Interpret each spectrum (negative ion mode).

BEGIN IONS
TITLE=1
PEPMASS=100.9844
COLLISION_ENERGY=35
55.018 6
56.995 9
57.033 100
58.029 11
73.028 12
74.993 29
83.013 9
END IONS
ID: Formula: undetermined. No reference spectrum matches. The spectrum may be mixed. Retention time: 13.0 min.

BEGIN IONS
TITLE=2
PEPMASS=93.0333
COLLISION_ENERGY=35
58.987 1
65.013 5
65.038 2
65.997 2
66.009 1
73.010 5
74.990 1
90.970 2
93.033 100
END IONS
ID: Neutral losses: CO to 65.038. Fragments with one fitting formula: 65.038 C5H5-. Formula: undetermined. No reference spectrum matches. Retention time: 13.0 min.

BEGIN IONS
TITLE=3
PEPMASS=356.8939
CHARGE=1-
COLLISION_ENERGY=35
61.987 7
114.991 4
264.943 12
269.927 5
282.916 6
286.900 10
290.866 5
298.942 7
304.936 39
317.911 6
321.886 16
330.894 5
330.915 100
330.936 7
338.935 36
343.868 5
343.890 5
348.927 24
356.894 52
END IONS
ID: Likely inorganic or metal-containing ion. A better scan would help confirm this. Retention time: 13.1 min.

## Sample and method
Acquired on: Q Exactive
Material: standard mix of compounds in water
Run type: standard
Method: HILIC negative mode DDA
This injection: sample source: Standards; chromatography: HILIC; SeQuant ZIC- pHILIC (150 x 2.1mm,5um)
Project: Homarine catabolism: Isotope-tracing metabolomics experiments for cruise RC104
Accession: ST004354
